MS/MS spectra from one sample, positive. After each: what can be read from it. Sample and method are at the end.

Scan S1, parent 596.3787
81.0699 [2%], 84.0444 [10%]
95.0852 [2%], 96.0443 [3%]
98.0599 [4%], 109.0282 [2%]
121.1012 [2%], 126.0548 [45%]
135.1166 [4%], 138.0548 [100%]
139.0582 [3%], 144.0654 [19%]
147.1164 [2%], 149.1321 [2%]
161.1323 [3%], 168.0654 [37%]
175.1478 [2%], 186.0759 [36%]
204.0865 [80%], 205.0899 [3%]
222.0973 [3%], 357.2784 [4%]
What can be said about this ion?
Tentatively CC(=O)NC1C(OC2CC3C4CCC(C(C)CCC(=O)O)C4(C)CCC3C3(C)CCC(O)CC23)OC(CO)C(O)C1O or a related isomer (C32H53NO9, [M+H]+). It comes off at 4.4 min.
Structure candidates for C32H53NO9 [M+H]+, most likely first: CC(=O)NC1C(OC2CC3C4CCC(C(C)CCC(=O)O)C4(C)CCC3C3(C)CCC(O)CC23)OC(CO)C(O)C1O (11%) | CC(=O)NC1C(OC2CCC3(C)C(C2)CC(O)C2C3CCC3(C)C(C(C)CCC(=O)O)CCC23)OC(CO)C(O)C1O (8%) | CC(=O)NC1C(OC2CC3CC(O)CCC3(C)C3CCC4(C)C(C(C)CCC(=O)O)CCC4C23)OC(CO)C(O)C1O (5%) | CC(=O)NC1C(OC2CCC3(C)C(CCC4C3CC(O)C3(C)C(C(C)CCC(=O)O)CCC43)C2)OC(CO)C(O)C1O (5%) | CC(=O)NC1C(OC2CCC3(C)C(C2)C(O)CC2C4CCC(C(C)CCC(=O)O)C4(C)CCC23)OC(CO)C(O)C1O (4%) | something else (67%)
Fragment ions: 84.0444 C4H6NO+ | 98.0599 C5H8NO+ | 126.0548 C6H8NO2+ | 138.0548 C7H8NO2+ | 144.0654 C6H10NO3+ | 168.0654 C8H10NO3+ | 186.0759 C8H12NO4+ | 204.0865 C8H14NO5+ | 357.2784 C24H37O2+

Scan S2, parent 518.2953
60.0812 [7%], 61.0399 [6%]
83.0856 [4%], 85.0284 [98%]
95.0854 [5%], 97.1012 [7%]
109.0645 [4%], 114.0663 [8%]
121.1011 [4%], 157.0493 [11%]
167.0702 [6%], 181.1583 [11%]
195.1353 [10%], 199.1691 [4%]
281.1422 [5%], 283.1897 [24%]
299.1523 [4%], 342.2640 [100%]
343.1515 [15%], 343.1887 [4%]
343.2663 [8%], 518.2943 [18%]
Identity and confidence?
Mass differences fit C6H8O6 to 342.2640. Small ions: 97.1012 C7H13+, 95.0854 C7H11+, 85.0284 C4H5O2+, 60.0812 C3H10N+. Possible markers: 85.0284 (the acylcarnitine marker). No formula scored well. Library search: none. It comes off at 4.4 min.

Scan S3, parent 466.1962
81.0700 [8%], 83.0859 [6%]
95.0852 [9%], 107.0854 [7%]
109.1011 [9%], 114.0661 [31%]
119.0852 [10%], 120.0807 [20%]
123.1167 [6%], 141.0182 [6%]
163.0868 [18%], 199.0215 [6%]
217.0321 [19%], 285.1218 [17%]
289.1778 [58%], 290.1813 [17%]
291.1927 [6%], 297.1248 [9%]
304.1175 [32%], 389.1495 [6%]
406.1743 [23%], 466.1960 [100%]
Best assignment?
Mass differences fit C2H4O2 to 406.1743. Tentative formulas, best first: C25H28N3O6+, score 0.87. If right, neutral C25H27N3O6, [M+H]+. Assuming C25H28N3O6+: peaks explained: 406.1743 C23H24N3O4+, 389.1495 C23H21N2O4+, 304.1175 C16H18NO5+, 285.1218 C16H17N2O3+, 163.0868 C9H11N2O+, 141.0182 C6H5O4+, 123.1167 C9H15+, 120.0807 C8H10N+, 119.0852 C9H11+, 114.0661 C4H8N3O+, 109.1011 C8H13+, 107.0854 C8H11+, 95.0852 C7H11+, 83.0859 C6H11+, 81.0700 C6H9+. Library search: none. It comes off at 4.4 min.

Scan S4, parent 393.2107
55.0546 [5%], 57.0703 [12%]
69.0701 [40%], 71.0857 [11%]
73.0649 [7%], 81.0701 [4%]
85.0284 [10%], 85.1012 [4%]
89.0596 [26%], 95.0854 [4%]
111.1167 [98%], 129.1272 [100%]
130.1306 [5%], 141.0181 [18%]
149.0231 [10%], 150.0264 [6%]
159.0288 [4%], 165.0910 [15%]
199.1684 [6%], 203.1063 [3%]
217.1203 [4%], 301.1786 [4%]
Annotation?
Best ion formula, uncertain: C18H33O9+. It comes off at 4.4 min.
Fragment ions: 55.0546 C4H7+ | 57.0703 C4H9+ | 69.0701 C5H9+ | 71.0857 C5H11+ | 73.0649 C4H9O+ | 85.0284 C4H5O2+ | 85.1012 C6H13+ | 89.0596 C4H9O2+ | 95.0854 C7H11+ | 111.1167 C8H15+ | 129.1272 C8H17O+ | 141.0181 C6H5O4+ | 149.0231 C8H5O3+ | 159.0288 C6H7O5+ | 165.0910 C10H13O2+ | 199.1684 C12H23O2+ (loss of C6H10O7)

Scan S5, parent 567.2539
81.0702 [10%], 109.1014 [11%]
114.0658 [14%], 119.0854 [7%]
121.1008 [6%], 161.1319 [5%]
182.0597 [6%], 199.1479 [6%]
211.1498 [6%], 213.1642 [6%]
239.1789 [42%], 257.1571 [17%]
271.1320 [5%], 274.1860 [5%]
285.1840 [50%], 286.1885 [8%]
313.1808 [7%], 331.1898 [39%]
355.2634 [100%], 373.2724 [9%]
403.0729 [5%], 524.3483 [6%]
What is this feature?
Small ions: 161.1319 C12H17+, 121.1008 C9H13+, 119.0854 C9H11+, 114.0658 C4H8N3O+, 109.1014 C8H13+, 81.0702 C6H9+. No formula scored well. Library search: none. It comes off at 4.4 min.

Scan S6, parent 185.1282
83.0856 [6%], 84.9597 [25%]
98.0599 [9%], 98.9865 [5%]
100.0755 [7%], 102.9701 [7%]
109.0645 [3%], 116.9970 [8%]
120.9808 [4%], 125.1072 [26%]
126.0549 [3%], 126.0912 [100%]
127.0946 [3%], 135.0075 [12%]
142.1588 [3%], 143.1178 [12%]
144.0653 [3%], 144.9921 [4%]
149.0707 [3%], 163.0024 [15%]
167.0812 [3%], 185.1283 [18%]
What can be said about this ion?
Ion C9H17N2O2+, likely [M+H]+ of C9H16N2O2; structure open. It comes off at 4.3 min.
Structure candidates for C9H16N2O2 [M+H]+, most likely first: N-[3-(2-oxopyrrolidin-1-yl)propyl]acetamide, CC(=O)NCCCN1CCCC1=O (46%) | something else (54%)
Fragment ions: 83.0856 C6H11+ (loss of C3H6N2O2) | 98.0599 C5H8NO+ (loss of C4H9NO) | 100.0755 C5H10NO+ (loss of C4H7NO) | 125.1072 C7H13N2+ (loss of C2H4O2) | 126.0912 C7H12NO+ (loss of C2H5NO) | 143.1178 C7H15N2O+ (loss of C2H2O) | 185.1283 C9H17N2O2+ precursor

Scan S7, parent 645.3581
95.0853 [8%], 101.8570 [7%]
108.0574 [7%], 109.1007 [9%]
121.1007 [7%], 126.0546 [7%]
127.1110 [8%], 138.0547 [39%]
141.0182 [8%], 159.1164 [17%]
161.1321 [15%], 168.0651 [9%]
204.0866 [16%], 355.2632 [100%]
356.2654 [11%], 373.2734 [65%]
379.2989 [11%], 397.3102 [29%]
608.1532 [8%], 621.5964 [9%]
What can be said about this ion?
Small ions: 161.1321 C12H17+, 159.1164 C12H15+, 141.0182 C6H5O4+, 138.0547 C7H8NO2+, 121.1007 C9H13+, 109.1007 C8H13+, 95.0853 C7H11+. No formula scored well. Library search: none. It comes off at 4.4 min.

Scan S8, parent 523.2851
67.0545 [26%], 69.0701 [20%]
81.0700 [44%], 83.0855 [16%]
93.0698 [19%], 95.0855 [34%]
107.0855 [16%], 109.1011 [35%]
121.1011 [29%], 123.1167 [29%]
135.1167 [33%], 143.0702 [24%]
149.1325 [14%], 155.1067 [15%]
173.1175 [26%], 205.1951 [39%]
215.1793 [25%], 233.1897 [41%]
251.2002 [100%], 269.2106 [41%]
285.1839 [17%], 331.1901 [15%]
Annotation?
Ion C23H43N2O11+, likely [M+NH4]+ of C23H39NO11; structure open. It comes off at 4.4 min.
Fragment ions: 67.0545 C5H7+ | 69.0701 C5H9+ | 81.0700 C6H9+ | 83.0855 C6H11+ | 93.0698 C7H9+ | 95.0855 C7H11+ | 107.0855 C8H11+ | 109.1011 C8H13+ | 121.1011 C9H13+ | 123.1167 C9H15+ | 135.1167 C10H15+ | 143.0702 C7H11O3+ | 149.1325 C11H17+ | 155.1067 C9H15O2+ | 173.1175 C9H17O3+ | 205.1951 C15H25+ | 215.1793 C16H23+ | 233.1897 C16H25O+ | 251.2002 C16H27O2+ | 269.2106 C16H29O3+ | 285.1839 C19H25O2+ | 331.1901 C20H27O4+ (loss of C3H16N2O7)

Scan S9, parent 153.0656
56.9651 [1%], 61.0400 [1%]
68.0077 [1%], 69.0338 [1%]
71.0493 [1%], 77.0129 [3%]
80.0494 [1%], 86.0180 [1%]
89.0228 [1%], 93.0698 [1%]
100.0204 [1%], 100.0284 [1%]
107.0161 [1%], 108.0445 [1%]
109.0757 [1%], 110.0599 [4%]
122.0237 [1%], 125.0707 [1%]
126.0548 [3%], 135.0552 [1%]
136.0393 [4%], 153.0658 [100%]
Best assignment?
[M+H]+ of C7H8N2O2, probably N1-Methyl-2-pyridone-5-carboxamide, Cn1cc(C(N)=O)ccc1=O. It comes off at 4.4 min.
Structure candidates for C7H8N2O2 [M+H]+, most likely first: N1-Methyl-2-pyridone-5-carboxamide, Cn1cc(C(N)=O)ccc1=O (85%) | something else (15%)
Fragment ions: 69.0338 C4H5O+ (loss of C3H4N2O) | 71.0493 C4H7O+ (loss of C3H2N2O) | 77.0129 C4HN2+ (loss of C3H8O2) | 80.0494 C5H6N+ (loss of C2H3NO2) | 108.0445 C6H6NO+ (loss of CH3NO) | 109.0757 C6H9N2+ (loss of CO2) | 110.0599 C6H8NO+ (loss of HNCO) | 122.0237 C6H4NO2+ (loss of CH5N) | 125.0707 C6H9N2O+ (loss of CO) | 126.0548 C6H8NO2+ (loss of HCN) | 135.0552 C7H7N2O+ (loss of H2O) | 136.0393 C7H6NO2+ (loss of NH3) | 153.0658 C7H9N2O2+ precursor

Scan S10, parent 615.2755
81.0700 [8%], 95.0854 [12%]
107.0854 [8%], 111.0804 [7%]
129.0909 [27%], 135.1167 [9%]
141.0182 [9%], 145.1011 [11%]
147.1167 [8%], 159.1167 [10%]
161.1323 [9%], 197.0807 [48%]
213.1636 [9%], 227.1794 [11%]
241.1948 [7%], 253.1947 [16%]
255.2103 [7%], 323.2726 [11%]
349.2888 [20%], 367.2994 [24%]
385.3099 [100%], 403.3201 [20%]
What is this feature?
Small ions: 161.1323 C12H17+, 159.1167 C12H15+, 147.1167 C11H15+, 145.1011 C11H13+, 141.0182 C6H5O4+, 135.1167 C10H15+, 129.0909 C7H13O2+, 111.0804 C7H11O+, 107.0854 C8H11+, 95.0854 C7H11+, 81.0700 C6H9+. Tentative formulas, best first: C28H43N2O13+, score 0.43. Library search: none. It comes off at 4.4 min.

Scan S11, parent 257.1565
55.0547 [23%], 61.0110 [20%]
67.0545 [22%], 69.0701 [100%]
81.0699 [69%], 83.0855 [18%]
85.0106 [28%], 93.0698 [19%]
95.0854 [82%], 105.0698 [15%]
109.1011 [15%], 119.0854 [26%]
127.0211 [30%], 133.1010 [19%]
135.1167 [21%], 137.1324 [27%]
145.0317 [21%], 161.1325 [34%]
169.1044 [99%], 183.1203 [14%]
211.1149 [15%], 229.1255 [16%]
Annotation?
Best ion formula, uncertain: C14H25O2S+. It comes off at 4.5 min.
Fragment ions: 55.0547 C4H7+ | 61.0110 C2H5S+ (loss of C12H20O2) | 67.0545 C5H7+ (loss of C9H18O2S) | 69.0701 C5H9+ (loss of C9H16O2S) | 81.0699 C6H9+ (loss of C8H16O2S) | 83.0855 C6H11+ (loss of C8H14O2S) | 85.0106 C4H5S+ (loss of C10H20O2) | 93.0698 C7H9+ (loss of C7H16O2S) | 95.0854 C7H11+ (loss of C7H14O2S) | 105.0698 C8H9+ (loss of C6H16O2S) | 109.1011 C8H13+ (loss of C6H12O2S) | 119.0854 C9H11+ (loss of C5H14O2S) | 127.0211 C6H7OS+ (loss of C8H18O) | 133.1010 C10H13+ (loss of C4H12O2S) | 135.1167 C10H15+ (loss of C4H10O2S) | 137.1324 C10H17+ (loss of C4H8O2S) | 145.0317 C6H9O2S+ (loss of C8H16) | 161.1325 C12H17+ (loss of C2H8O2S) | 169.1044 C10H17S+ (loss of C4H8O2) | 183.1203 C11H19S+ (loss of C3H6O2) | 211.1149 C12H19OS+ (loss of C2H6O) | 229.1255 C12H21O2S+ (loss of C2H4)

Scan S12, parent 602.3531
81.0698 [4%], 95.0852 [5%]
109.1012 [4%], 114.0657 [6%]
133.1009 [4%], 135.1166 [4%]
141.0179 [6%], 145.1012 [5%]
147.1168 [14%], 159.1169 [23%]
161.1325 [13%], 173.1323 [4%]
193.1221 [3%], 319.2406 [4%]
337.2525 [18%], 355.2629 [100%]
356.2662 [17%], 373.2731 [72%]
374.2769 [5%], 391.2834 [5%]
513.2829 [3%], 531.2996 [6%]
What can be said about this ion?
Composition C30H52NO11+; not identified further. It comes off at 4.4 min.

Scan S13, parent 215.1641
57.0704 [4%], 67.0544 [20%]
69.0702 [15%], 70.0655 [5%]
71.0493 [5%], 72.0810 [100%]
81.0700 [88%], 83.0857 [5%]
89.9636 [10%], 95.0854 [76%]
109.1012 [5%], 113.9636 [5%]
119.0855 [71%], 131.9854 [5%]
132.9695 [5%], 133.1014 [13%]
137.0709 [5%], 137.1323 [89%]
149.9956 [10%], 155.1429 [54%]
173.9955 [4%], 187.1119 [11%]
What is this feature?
Ion C12H23O3+, likely [M+H]+ of C12H22O3; structure open. It comes off at 4.4 min.
Structure candidates for C12H22O3 [M+H]+, most likely first: CCCCCCC1CC(OC(C)=O)CO1 (10%) | something else (90%)
Fragment ions: 57.0704 C4H9+ (loss of C8H14O3) | 67.0544 C5H7+ (loss of C7H16O3) | 69.0702 C5H9+ (loss of C7H14O3) | 71.0493 C4H7O+ (loss of C8H16O2) | 81.0700 C6H9+ (loss of C6H14O3) | 83.0857 C6H11+ (loss of C6H12O3) | 95.0854 C7H11+ (loss of C5H12O3) | 109.1012 C8H13+ (loss of C4H10O3) | 119.0855 C9H11+ (loss of C3H12O3) | 133.1014 C10H13+ (loss of C2H10O3) | 137.1323 C10H17+ (loss of C2H6O3) | 155.1429 C10H19O+ (loss of C2H4O2)

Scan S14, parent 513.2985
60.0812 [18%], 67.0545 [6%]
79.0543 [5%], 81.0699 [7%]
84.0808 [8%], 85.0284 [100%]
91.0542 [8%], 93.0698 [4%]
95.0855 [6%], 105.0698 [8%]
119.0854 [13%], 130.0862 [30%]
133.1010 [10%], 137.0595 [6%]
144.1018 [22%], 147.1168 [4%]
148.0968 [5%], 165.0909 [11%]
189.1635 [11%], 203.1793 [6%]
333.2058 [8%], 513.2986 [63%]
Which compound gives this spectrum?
Tentative formulas, best first: C26H45N2O6S+, score 0.56. Assuming C26H45N2O6S+: main product ions: 333.2058 C20H29O4+, 203.1793 C15H23+, 189.1635 C14H21+, 165.0909 C10H13O2+, 148.0968 C6H14NO3+, 147.1168 C11H15+, 144.1018 C7H14NO2+, 137.0595 C8H9O2+, 133.1010 C10H13+, 130.0862 C6H12NO2+, 119.0854 C9H11+, 105.0698 C8H9+, 95.0855 C7H11+, 93.0698 C7H9+, 91.0542 C7H7+, 85.0284 C4H5O2+, 84.0808 C5H10N+, 81.0699 C6H9+, 79.0543 C6H7+, 67.0545 C5H7+, 60.0812 C3H10N+. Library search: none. It comes off at 4.4 min.

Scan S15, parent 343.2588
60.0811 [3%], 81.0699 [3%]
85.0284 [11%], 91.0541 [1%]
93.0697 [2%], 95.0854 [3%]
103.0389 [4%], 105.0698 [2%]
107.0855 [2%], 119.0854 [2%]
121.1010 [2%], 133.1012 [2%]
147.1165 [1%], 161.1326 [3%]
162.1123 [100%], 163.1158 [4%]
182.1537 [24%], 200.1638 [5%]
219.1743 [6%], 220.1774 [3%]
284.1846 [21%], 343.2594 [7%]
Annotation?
Best ion formula, uncertain: C18H35N2O4+. It comes off at 4.4 min.
Fragment ions: 85.0284 C4H5O2+ | 162.1123 C7H16NO3+ (loss of C11H19NO) | 182.1537 C11H20NO+ (loss of C7H15NO3) | 200.1638 C11H22NO2+ (loss of C7H13NO2) | 219.1743 C15H23O+ (loss of C3H12N2O3) | 284.1846 C15H26NO4+ (loss of C3H9N) | 343.2594 C18H35N2O4+ precursor

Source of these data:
Species: Homo sapiens
Instrument: Q Exactive
Study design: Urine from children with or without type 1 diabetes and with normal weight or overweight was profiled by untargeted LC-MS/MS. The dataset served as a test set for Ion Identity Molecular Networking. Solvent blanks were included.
Method: C18 RP-UHPLC, positive mode, Q Exactive
Clinical group: no diabetes, overweight
Material: urine
Title: IIN - Seed Urine Data
Keywords: Urine, Diabetes, Human
MassIVE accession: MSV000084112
